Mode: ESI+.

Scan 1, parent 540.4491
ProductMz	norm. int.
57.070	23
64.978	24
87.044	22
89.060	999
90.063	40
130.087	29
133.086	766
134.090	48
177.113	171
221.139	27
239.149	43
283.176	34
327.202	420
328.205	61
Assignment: Tentatively CCCCCCCCCCCCCCOCCOCCOCCOCCOCCOCCOCCO or a related isomer (C28H58O8, [M+NH4]+). Class: Organooxygen compounds. (p = 0.59). RT 452 s.
Fragment ions: 239.149 C10H23O6+; 327.202 C14H31O8+
Candidates for C28H58O8 [M+NH4]+, with the chance of each: CCCCCCCCCCCCCCOCCOCCOCCOCCOCCOCCOCCO 0.59; not listed 0.41

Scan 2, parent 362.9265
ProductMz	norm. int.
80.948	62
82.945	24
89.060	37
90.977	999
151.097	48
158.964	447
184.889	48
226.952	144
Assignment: Probably not a sample metabolite as such: salt cluster ion, C5H5O10Na6+. (p = 0.94). RT 448 s.

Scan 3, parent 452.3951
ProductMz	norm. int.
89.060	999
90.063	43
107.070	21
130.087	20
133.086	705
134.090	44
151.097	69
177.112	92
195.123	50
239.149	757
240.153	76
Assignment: Likely CCCCCCCCCCCCCCOCCOCCOCCOCCOCCO or a close isomer (C24H50O6, [M+NH4]+). Class: Organooxygen compounds. (p = 0.75). RT 455 s.
Fragment ions: 151.097 C6H15O4+; 195.123 C8H19O5+; 239.149 C10H23O6+
Candidates for C24H50O6 [M+NH4]+, with the chance of each: CCCCCCCCCCCCCCOCCOCCOCCOCCOCCO 0.75; not listed 0.25

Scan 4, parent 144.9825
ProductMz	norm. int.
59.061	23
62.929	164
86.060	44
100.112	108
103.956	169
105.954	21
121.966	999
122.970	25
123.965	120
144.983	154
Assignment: Likely inorganic or metal-containing ion. (p = 0.80). RT 466 s.

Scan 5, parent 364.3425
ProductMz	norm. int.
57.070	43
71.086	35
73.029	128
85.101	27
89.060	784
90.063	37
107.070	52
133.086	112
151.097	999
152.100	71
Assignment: Tentatively 2-[2-(2-tetradecoxyethoxy)ethoxy]ethanol, CCCCCCCCCCCCCCOCCOCCOCCO or a related isomer (C20H42O4, [M+NH4]+). Class: Organooxygen compounds. (p = 0.52). RT 455 s.
Fragment ions: 57.070 C4H9+; 73.029 C3H5O2+; 107.070 C4H11O3+; 151.097 C6H15O4+
Candidates for C20H42O4 [M+NH4]+, with the chance of each: 2-[2-(2-tetradecoxyethoxy)ethoxy]ethanol, CCCCCCCCCCCCCCOCCOCCOCCO 0.52; 2-[2-(2-tetradecan-2-yloxyethoxy)ethoxy]ethanol, CCCCCCCCCCCCC(C)OCCOCCOCCO 0.05; not listed 0.43

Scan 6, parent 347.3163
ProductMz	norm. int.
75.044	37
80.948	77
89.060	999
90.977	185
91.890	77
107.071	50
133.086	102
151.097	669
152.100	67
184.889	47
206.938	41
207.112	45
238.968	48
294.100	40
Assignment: Likely 2-[2-(2-tetradecoxyethoxy)ethoxy]ethanol, CCCCCCCCCCCCCCOCCOCCOCCO or a close isomer (C20H42O4, [M+H]+). Class: Organooxygen compounds. (p = 0.73). RT 456 s.
Fragment ions: 107.071 C4H11O3+; 151.097 C6H15O4+
Candidates for C20H42O4 [M+H]+, with the chance of each: 2-[2-(2-tetradecoxyethoxy)ethoxy]ethanol, CCCCCCCCCCCCCCOCCOCCOCCO 0.73; not listed 0.27

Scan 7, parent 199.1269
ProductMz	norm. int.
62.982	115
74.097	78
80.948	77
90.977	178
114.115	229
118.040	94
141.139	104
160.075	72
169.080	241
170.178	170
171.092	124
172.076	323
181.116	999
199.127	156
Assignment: Precursor loses H2O to 181.116. Small ions: 141.139 C8H17N2+, 74.097 C4H12N+. RT 451 s.

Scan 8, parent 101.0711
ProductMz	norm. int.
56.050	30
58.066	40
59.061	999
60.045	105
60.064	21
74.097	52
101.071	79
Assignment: Likely formula C4H8N2O ([M+H]+, ion C4H9N2O+). (p = 0.80). RT 460 s.
Fragment ions: 59.061 C2H7N2+ loss of C2H2O; 60.045 C2H6NO+ loss of C2H3N; 101.071 precursor

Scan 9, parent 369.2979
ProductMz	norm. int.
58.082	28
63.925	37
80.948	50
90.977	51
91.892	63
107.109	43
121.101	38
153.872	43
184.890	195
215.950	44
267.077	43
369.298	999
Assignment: Tentative composition C20H42NaO4+. Another ion of the same compound would help confirm this. RT 457 s.

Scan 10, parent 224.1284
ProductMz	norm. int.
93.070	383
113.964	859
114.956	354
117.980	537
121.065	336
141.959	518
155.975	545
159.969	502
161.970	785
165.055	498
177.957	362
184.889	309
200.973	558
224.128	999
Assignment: Tentative composition C12H18NO3+. Some main peaks are unassigned, so the spectrum may be mixed. RT 445 s.

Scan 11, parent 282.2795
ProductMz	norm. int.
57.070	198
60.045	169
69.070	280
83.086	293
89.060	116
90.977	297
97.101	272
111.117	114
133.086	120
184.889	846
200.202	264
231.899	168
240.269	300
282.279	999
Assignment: The ion is C18H36NO+. (p = 1.00). RT 446 s.
Fragment ions: 57.070 C4H9+; 60.045 C2H6NO+; 69.070 C5H9+; 83.086 C6H11+; 97.101 C7H13+; 111.117 C8H15+; 200.202 C12H26NO+ loss of C6H10; 240.269 C16H34N+ loss of C2H2O; 282.279 precursor

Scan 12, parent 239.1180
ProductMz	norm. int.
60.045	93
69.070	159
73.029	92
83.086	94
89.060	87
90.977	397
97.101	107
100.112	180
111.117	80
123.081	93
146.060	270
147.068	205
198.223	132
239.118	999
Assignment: Tentative composition C15H15N2O+. This spectrum alone may not be enough to confirm it. RT 452 s.

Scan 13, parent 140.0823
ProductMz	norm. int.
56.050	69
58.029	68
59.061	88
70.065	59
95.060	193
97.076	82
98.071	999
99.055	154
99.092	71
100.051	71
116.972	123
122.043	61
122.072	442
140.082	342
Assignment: Likely formula C6H9N3O ([M+H]+, ion C6H10N3O+). (p = 0.85). RT 458 s.
Fragment ions: 56.050 C3H6N+ loss of C3H4N2O; 58.029 C2H4NO+ loss of C4H6N2; 59.061 C2H7N2+ loss of C4H3NO; 70.065 C4H8N+ loss of C2H2N2O; 95.060 C5H7N2+ loss of CH3NO; 97.076 C5H9N2+ loss of HNCO; 98.071 C4H8N3+ loss of C2H2O; 99.055 C4H7N2O+ loss of C2H3N; 100.051 C3H6N3O+ loss of C3H4; 122.072 C6H8N3+ loss of H2O; 140.082 precursor

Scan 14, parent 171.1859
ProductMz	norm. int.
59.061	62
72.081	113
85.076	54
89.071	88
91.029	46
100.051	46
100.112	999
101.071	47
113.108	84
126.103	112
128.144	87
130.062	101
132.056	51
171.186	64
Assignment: Likely formula C10H22N2 ([M+H]+, ion C10H23N2+). (p = 0.78). RT 463 s.
Fragment ions: 59.061 C2H7N2+; 72.081 C4H10N+ loss of C6H13N; 85.076 C4H9N2+ loss of C6H14; 100.112 C6H14N+ loss of C4H9N; 113.108 C6H13N2+ loss of C4H10; 128.144 C8H18N+ loss of C2H5N; 171.186 precursor

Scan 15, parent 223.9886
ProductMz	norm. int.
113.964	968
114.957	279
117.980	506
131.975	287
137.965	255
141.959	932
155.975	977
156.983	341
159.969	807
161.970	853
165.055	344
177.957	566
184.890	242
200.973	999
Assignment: Likely inorganic or metal-containing ion. (p = 0.80). RT 453 s.

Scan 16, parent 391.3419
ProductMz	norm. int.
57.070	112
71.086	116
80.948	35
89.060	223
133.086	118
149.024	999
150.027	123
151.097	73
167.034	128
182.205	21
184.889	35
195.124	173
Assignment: The ion is C22H47O5+. RT 456 s.

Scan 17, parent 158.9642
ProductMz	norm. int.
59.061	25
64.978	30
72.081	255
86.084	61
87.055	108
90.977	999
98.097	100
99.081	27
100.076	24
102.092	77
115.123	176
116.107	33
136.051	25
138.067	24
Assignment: Likely inorganic or metal-containing ion. This scan alone may not settle the call. (p = 0.78). RT 446 s.

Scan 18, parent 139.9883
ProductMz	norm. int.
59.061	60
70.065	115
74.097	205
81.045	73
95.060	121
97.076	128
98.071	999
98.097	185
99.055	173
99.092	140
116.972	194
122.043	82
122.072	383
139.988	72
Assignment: Not annotated. RT 447 s.

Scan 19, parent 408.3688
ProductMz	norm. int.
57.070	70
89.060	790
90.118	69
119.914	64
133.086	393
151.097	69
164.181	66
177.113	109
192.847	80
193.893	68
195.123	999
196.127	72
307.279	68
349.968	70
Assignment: Tentatively 2-[2-[2-(2-tetradecoxyethoxy)ethoxy]ethoxy]ethanol, CCCCCCCCCCCCCCOCCOCCOCCOCCO or a related isomer (C22H46O5, [M+NH4]+). Class: Organooxygen compounds. This scan alone may not settle the call. (p = 0.59). RT 464 s.
Fragment ions: 57.070 C4H9+; 151.097 C6H15O4+; 195.123 C8H19O5+
Candidates for C22H46O5 [M+NH4]+, with the chance of each: 2-[2-[2-(2-tetradecoxyethoxy)ethoxy]ethoxy]ethanol, CCCCCCCCCCCCCCOCCOCCOCCOCCO 0.59; not listed 0.41

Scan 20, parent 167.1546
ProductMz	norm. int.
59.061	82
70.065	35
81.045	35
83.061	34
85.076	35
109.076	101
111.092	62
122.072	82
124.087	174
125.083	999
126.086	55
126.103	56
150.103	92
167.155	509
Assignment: Tentative composition C10H19N2+. This spectrum alone may not be enough to confirm it. Some main peaks are unassigned, so the spectrum may be mixed. RT 461 s.

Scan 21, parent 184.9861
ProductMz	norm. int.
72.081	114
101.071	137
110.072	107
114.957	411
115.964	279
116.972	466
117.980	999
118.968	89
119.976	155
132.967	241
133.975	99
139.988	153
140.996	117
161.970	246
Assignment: Likely inorganic or metal-containing ion. This scan alone may not settle the call. (p = 0.78). RT 462 s.

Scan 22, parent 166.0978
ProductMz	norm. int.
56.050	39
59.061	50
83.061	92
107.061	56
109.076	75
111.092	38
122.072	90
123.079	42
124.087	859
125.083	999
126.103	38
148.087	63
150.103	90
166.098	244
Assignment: The ion is C8H12N3O+. This scan alone may not settle the call. RT 459 s.

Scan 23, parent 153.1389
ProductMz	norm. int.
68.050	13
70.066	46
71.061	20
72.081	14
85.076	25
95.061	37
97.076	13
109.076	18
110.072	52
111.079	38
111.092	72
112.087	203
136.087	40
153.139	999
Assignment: The ion is C9H17N2+. RT 454 s.

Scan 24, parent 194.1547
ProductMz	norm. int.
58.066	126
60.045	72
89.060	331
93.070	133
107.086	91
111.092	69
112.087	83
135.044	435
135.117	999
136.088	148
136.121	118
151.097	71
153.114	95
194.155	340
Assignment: Likely formula C12H19NO ([M+H]+, ion C12H20NO+). This scan alone may not settle the call. (p = 0.75). RT 451 s.
Fragment ions: 58.066 C3H8N+; 60.045 C2H6NO+; 93.070 C7H9+; 107.086 C8H11+ loss of C4H9NO; 135.117 C10H15+ loss of C2H5NO; 194.155 precursor

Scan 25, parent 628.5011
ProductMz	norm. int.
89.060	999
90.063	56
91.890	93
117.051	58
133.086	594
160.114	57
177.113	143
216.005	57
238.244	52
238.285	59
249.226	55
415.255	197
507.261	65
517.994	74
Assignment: Tentatively CCCCCCCCCCCCCCOCCOCCOCCOCCOCCOCCOCCOCCOCCO or a related isomer (C32H66O10, [M+NH4]+). Class: Organooxygen compounds. (p = 0.63). RT 450 s.
Fragment ions: 89.060 C4H9O2+; 133.086 C6H13O3+; 177.113 C8H17O4+; 415.255 C18H39O10+
Candidates for C32H66O10 [M+NH4]+, with the chance of each: CCCCCCCCCCCCCCOCCOCCOCCOCCOCCOCCOCCOCCOCCO 0.63; not listed 0.37

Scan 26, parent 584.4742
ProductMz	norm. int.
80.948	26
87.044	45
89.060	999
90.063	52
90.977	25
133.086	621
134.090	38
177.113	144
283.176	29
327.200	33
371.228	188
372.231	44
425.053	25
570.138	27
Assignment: Tentatively CCCCCCCCCCCCCCOCCOCCOCCOCCOCCOCCOCCOCCO or a related isomer (C30H62O9, [M+NH4]+). Class: Organooxygen compounds. (p = 0.59). RT 451 s.
Fragment ions: 87.044 C4H7O2+; 89.060 C4H9O2+; 133.086 C6H13O3+; 177.113 C8H17O4+; 371.228 C16H35O9+
Candidates for C30H62O9 [M+NH4]+, with the chance of each: CCCCCCCCCCCCCCOCCOCCOCCOCCOCCOCCOCCOCCO 0.59; not listed 0.41

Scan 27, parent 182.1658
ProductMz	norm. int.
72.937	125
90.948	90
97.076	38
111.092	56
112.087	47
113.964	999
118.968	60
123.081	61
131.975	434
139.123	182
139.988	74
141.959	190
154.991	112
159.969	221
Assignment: Tentative composition C10H20N3+. This spectrum alone may not be enough to confirm it. Some main peaks are unassigned, so the spectrum may be mixed. RT 453 s.

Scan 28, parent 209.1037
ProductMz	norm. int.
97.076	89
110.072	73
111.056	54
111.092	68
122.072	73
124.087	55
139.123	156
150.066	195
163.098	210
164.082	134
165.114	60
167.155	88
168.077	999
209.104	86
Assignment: Tentative composition C9H13N4O2+. (p = 0.88). RT 460 s.
Fragment ions: 97.076 C5H9N2+; 110.072 C5H8N3+ loss of C4H5NO2; 111.056 C5H7N2O+ loss of C4H6N2O; 111.092 C6H11N2+ loss of C3H2N2O2; 122.072 C6H8N3+ loss of C3H5NO2; 124.087 C6H10N3+ loss of C3H3NO2; 150.066 C7H8N3O+ loss of C2H5NO; 163.098 C8H11N4+ loss of CH2O2; 164.082 C8H10N3O+ loss of CH3NO; 165.114 C8H13N4+ loss of CO2; 168.077 C7H10N3O2+ loss of C2H3N; 209.104 precursor

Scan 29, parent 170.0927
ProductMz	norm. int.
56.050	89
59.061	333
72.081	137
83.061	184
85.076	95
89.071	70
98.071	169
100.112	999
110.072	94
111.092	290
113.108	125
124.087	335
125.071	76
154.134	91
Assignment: Likely formula C7H11N3O2 ([M+H]+, ion C7H12N3O2+). (p = 0.79). RT 465 s.
Fragment ions: 56.050 C3H6N+; 59.061 C2H7N2+; 72.081 C4H10N+ loss of C3H2N2O2; 83.061 C4H7N2+ loss of C3H5NO2; 85.076 C4H9N2+ loss of C3H3NO2; 89.071 C3H9N2O+ loss of C4H3NO; 98.071 C4H8N3+ loss of C3H4O2; 110.072 C5H8N3+ loss of C2H4O2; 111.092 C6H11N2+ loss of CHNO2; 124.087 C6H10N3+ loss of CH2O2; 125.071 C6H9N2O+ loss of CH3NO
Candidates, with the chance of each: 1-Methyl-L-histidine, Cn1cnc(CC(N)C(=O)O)c1 as [M+H]+ 0.06; 3-methylhistidine, C[n+]1c[nH]cc1CC(N)C(=O)O as [M+H]+ 0.06; 2-(1H-imidazol-5-ylmethylamino)propanoic acid, CC(NCc1cnc[nH]1)C(=O)O as [M+H]+ 0.04; not listed 0.84

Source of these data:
MS platform: Q Exactive
Run type: blank
Title: Nicotine Feeding Response Metabolomics
